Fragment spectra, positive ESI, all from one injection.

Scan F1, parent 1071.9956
strong (>30%): 262.2527 [C18H32N+]
medium (5-30%): 518.4921 [C34H64NO2+] 263.2561 280.2628 [C18H34NO+] 250.2528 [C17H32N+] 519.4962 264.2683 [C18H34N+]
Annotation: Likely the lipid Cer 34:2;O2 (C34H65NO3, [2M+H]+). Another ion of the same compound would help confirm this. Elutes at 389 s.

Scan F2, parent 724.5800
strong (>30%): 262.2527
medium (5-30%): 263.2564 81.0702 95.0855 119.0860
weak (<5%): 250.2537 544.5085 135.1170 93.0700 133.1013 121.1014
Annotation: Small ions: 119.0860 C9H11+, 95.0855 C7H11+, 81.0702 C6H9+. Elutes at 370 s.

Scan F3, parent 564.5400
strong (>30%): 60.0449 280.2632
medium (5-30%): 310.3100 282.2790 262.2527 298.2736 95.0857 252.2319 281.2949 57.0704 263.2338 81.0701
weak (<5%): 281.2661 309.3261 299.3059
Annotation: Small ions: 95.0857 C7H11+, 81.0701 C6H9+, 60.0449 C2H6NO+, 57.0704 C4H9+. Elutes at 397 s.

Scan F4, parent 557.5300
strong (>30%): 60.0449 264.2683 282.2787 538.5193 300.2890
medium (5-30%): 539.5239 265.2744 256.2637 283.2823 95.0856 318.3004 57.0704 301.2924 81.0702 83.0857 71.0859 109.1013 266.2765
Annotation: A weak lead: Cer 34:0;O3, C34H69NO4, [M+H]+. The selected precursor is its M+1 isotope peak. Elutes at 400 s.

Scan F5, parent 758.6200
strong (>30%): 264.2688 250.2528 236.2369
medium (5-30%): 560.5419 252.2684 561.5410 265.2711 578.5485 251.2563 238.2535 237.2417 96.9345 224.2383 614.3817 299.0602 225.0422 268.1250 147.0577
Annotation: Candidate ion formulas, none certain: C47H85NO4P+, score 0.22. Elutes at 412 s.

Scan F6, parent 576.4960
strong (>30%): 576.4960 [precursor]
medium (5-30%): 87.0443 [C4H7O2+] 59.0496 [C3H7O+]
weak (<5%): 81.0701 [C6H9+] 89.0598 85.1014 [C6H13+] 169.0336 300.0291 524.6451 467.8373 161.0975 57.0703 [C4H9+] 95.0497 [C6H7O+] 108.8820 134.0772
Annotation: Likely the lipid Cer 34:1;O3 (C34H67NO4, [M+Na]+). Another ion of the same compound would help confirm this. Elutes at 369 s.

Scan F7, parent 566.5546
strong (>30%): 282.2784 [C18H36NO+] 310.3087 [C20H40NO+] 309.3265 281.2947 548.5385 [C36H70NO2+] 266.2841 [C18H36N+] 284.2946 [C18H38NO+]
medium (5-30%): 327.3368 311.3136 299.3061 142.9385 283.2823 549.5439 60.0450 [C2H6NO+] 226.9533 95.0858 [C7H11+] 83.0858 [C6H11+] 547.0385
Annotation: A weak lead: Cer 36:1;O2, C36H71NO3, [M+H]+. A better scan would help confirm this. Elutes at 452 s.

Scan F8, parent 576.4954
strong (>30%): 576.4971 [precursor]
medium (5-30%): 250.2533 [C17H32N+] 164.9205 235.1307 [C12H20NaO3+]
weak (<5%): 278.2850 [C19H36N+] 264.2691 [C18H34N+] 262.2549 142.9390 236.1350 81.0702 [C6H9+] 356.9286 219.1432 376.9445 70.9395
Annotation: Likely the lipid Cer 34:1;O3 (C34H67NO4, [M+Na]+). Another ion of the same compound would help confirm this. Elutes at 406 s.

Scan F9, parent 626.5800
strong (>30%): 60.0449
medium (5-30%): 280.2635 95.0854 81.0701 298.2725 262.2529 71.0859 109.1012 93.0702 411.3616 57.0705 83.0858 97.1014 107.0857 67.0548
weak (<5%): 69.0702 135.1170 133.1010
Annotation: Small ions: 109.1012 C8H13+, 107.0857 C8H11+, 97.1014 C7H13+, 95.0854 C7H11+, 93.0702 C7H9+, 83.0858 C6H11+, 81.0701 C6H9+, 71.0859 C5H11+, 67.0548 C5H7+, 60.0449 C2H6NO+, 57.0705 C4H9+. Elutes at 374 s.

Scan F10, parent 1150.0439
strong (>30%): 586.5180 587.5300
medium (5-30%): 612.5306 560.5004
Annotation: Ion formula probably C72H138N2NaO6+. Another ion of the same compound would help confirm this. Much of the strong signal is not assigned to this ion. Elutes at 424 s.

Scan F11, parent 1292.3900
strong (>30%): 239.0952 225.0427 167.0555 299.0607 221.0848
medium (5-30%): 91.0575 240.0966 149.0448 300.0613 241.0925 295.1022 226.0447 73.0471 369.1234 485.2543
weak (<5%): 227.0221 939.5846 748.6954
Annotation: Likely siloxane background ion. Elutes at 394 s.

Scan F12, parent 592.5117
strong (>30%): 264.2684 [C18H34N+]
medium (5-30%): 310.3097 [C20H40NO+] 265.2717 282.2785 [C18H36NO+] 309.3262 327.3353 95.0856 [C7H11+]
Annotation: Likely the lipid Cer 40:7;O2 (C40H67NO3, [M+H-H2O]+). Elutes at 375 s.

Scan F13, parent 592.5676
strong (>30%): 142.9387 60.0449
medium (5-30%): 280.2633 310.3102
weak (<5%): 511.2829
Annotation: Ion formula probably C38H74NO3+. Much of the strong signal is not assigned to this ion. Elutes at 440 s.

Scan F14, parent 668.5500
strong (>30%): 250.2531 [C17H32N+]
medium (5-30%): 95.0856 [C7H11+] 81.0702 [C6H9+] 264.2685 [C18H34N+] 119.0857 [C9H11+] 251.2570 183.1013 [C10H15O3+] 99.0441 [C5H7O2+] 67.0546 [C5H7+] 109.0649 [C7H9O+] 57.0704 [C4H9+] 95.0493 [C6H7O+] 69.0702 [C5H9+] 83.0857 [C6H11+] 74.0967 111.0804 [C7H11O+] 151.1114 [C10H15O+] 339.2844
Annotation: Ion formula probably C39H74NO7+. A better scan would help confirm this. Elutes at 359 s.

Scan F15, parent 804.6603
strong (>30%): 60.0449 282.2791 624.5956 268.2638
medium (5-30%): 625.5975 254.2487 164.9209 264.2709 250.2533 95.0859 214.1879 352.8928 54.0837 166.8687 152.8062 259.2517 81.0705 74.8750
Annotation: Losses from the precursor: C6H12O6 to 624.5956. Small ions: 95.0859 C7H11+, 81.0705 C6H9+, 60.0449 C2H6NO+. Elutes at 438 s.

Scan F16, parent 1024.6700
strong (>30%): 264.2684 [C18H34N+]
medium (5-30%): 265.2716 520.5117 252.2679 [C17H34N+] 282.2800 [C18H36NO+] 521.5117
Annotation: Likely formula C52H97NO18 ([M+H]+, ion C52H98NO18+). Class: Sphingolipids. Elutes at 380 s.
Ranked candidates for C52H97NO18 [M+H]+: 30% CCCCCCCCCCCCCC=CC(O)C(COC1OC(CO)C(OC2OC(CO)C(OC3OC(CO)C(O)C(O)C3O)C(O)C2O)C(O)C1O)NC(=O)CCCCCCCCCCCCCCC; 16% iGb3Cer d18:1/16:0, CCCCCCCCCCCCCC=CC(O)C(COC1OC(CO)C(OC2OC(CO)C(O)C(OC3OC(CO)C(O)C(O)C3O)C2O)C(O)C1O)NC(=O)CCCCCCCCCCCCCCC; 7% CCCCCCCCCCCCCC=CC(O)C(COC1OC(COC2OC(COC3OC(CO)C(O)C(O)C3O)C(O)C(O)C2O)C(O)C(O)C1O)NC(=O)CCCCCCCCCCCCCCC; 47% none of these

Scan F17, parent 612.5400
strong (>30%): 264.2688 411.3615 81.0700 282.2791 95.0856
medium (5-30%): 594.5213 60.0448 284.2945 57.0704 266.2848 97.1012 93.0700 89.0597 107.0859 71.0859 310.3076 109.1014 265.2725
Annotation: Small ions: 109.1014 C8H13+, 107.0859 C8H11+, 97.1012 C7H13+, 95.0856 C7H11+, 93.0700 C7H9+, 89.0597 C4H9O2+, 81.0700 C6H9+, 71.0859 C5H11+, 60.0448 C2H6NO+, 57.0704 C4H9+. Elutes at 383 s.

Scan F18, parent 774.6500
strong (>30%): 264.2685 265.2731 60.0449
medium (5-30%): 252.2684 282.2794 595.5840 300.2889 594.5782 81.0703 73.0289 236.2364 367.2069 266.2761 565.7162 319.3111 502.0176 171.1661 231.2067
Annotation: Small ions: 81.0703 C6H9+, 73.0289 C3H5O2+, 60.0449 C2H6NO+. Elutes at 427 s.

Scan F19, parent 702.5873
strong (>30%): 522.5245 [C34H68NO2+] 284.2943 [C18H38NO+] 256.2634 [C16H34NO+] 523.5275 266.2839 [C18H36N+] 60.0449 [C2H6NO+]
medium (5-30%): 540.5345 [C34H70NO3+] 95.0855 [C7H11+] 81.0701 [C6H9+] 302.3050 [C18H40NO2+] 285.2976 541.5385 83.0857 [C6H11+] 97.1013 [C7H13+] 109.1013 [C8H13+] 67.0546 [C5H7+] 69.0702 [C5H9+] 257.2665
Annotation: Likely formula C40H79NO8 ([M+H]+, ion C40H80NO8+). A better scan would help confirm this. Elutes at 382 s.

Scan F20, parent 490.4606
strong (>30%): 262.2527 [C18H32N+]
medium (5-30%): 234.2212 [C16H28N+] 236.2377 [C16H30N+] 81.0702 [C6H9+] 376.8231 109.1016 [C8H13+] 422.1776 250.2528 [C17H32N+] 59.9425
Annotation: Likely the lipid Cer 32:2;O2 (C32H61NO3, [M+H-H2O]+). Elutes at 364 s.

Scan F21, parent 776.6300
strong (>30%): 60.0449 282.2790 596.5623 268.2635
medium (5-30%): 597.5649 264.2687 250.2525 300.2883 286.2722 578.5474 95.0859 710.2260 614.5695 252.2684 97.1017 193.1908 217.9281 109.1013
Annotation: Small ions: 109.1013 C8H13+, 97.1017 C7H13+, 95.0859 C7H11+, 60.0449 C2H6NO+. Elutes at 393 s.

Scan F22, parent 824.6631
strong (>30%): 264.2687 [C18H34N+] 262.2533 [C18H32N+]
medium (5-30%): 265.2726 252.2684 [C17H34N+] 626.5863 [C42H76NO2+] 263.2562 282.2802 [C18H36NO+] 250.2538 [C17H32N+] 95.0856 [C7H11+]
weak (<5%): 81.0700 [C6H9+] 163.0979
Annotation: Likely formula C48H89NO9 ([M+H]+, ion C48H90NO9+). Class: Sphingolipids. Elutes at 430 s.

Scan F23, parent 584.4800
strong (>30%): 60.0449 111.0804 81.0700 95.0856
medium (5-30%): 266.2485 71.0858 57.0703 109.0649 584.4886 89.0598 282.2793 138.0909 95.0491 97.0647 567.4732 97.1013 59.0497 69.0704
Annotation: Small ions: 97.1013 C7H13+, 95.0856 C7H11+, 89.0598 C4H9O2+, 81.0700 C6H9+, 71.0858 C5H11+, 69.0704 C5H9+, 60.0449 C2H6NO+, 59.0497 C3H7O+, 57.0703 C4H9+. Often a marker: 89.0598 (polyethylene glycol unit); isomers are possible. Elutes at 356 s.

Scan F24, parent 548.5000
strong (>30%): 250.2530 [C17H32N+]
medium (5-30%): 251.2561 268.2630 [C17H34NO+] 238.2524 [C16H32N+]
weak (<5%): 82.0654 [C5H8N+]
Annotation: A weak lead: Cer 35:3;O2, C35H65NO3, [M+H]+. Elutes at 378 s.

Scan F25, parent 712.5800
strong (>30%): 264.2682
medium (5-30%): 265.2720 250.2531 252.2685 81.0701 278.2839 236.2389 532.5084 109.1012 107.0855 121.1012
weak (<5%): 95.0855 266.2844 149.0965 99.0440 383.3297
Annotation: Small ions: 109.1012 C8H13+, 107.0855 C8H11+, 81.0701 C6H9+. Elutes at 376 s.

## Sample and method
Sample origin: Homo sapiens
Instrument: Q Exactive
This injection: extract: ethanol-water (9:1); method: C18 reverse phase, positive ESI, Q Exactive; material: feces
Keywords: SEED, untargeted metabolomics, fecal
MassIVE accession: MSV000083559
